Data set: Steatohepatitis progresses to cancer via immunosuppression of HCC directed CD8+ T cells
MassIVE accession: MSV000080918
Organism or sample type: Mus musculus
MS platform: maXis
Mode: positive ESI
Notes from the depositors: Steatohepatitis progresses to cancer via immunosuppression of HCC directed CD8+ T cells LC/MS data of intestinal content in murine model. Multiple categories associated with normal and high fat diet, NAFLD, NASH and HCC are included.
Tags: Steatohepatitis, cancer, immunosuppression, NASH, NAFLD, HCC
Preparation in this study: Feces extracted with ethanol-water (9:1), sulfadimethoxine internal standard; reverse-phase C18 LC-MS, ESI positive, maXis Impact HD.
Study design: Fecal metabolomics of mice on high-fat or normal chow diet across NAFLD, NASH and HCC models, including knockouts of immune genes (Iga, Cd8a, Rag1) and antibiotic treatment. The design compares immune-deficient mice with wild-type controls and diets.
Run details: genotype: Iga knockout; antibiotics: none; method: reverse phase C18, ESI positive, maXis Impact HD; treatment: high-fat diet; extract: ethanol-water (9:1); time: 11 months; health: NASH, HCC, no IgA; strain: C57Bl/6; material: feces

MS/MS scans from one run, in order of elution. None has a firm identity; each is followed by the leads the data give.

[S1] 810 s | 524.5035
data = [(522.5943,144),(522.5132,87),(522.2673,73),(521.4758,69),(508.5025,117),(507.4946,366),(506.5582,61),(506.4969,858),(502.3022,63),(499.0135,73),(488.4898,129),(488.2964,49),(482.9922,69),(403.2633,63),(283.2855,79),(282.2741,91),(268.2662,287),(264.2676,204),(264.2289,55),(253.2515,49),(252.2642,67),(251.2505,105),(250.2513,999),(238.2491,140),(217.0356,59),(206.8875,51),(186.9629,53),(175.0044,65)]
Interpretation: Ion formula probably C33H66NO3+. A better scan would help confirm this.

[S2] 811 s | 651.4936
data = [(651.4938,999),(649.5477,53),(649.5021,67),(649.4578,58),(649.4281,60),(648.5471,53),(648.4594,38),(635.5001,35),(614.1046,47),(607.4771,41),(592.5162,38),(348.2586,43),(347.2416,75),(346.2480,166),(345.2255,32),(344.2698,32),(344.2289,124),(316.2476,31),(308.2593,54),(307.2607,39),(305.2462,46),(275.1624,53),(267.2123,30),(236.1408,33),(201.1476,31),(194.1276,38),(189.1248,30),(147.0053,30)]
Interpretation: Ion formula probably C40H68NaO5+. This ion alone may not settle the call.

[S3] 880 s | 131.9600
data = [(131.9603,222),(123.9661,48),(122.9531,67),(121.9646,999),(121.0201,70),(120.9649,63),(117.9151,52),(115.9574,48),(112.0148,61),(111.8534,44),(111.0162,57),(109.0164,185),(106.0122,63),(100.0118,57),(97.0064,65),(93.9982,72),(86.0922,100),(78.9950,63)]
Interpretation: Likely inorganic or metal-containing ion. A better scan would help confirm this. Estimated probability 0.78.

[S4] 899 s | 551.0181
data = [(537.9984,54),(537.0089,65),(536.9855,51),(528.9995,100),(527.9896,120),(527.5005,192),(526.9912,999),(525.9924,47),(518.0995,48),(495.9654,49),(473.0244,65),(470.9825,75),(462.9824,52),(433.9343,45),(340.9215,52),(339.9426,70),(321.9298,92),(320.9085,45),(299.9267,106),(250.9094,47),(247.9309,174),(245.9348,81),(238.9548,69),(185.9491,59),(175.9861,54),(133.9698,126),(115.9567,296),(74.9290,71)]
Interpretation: Likely inorganic or metal-containing ion. Estimated probability 0.65.
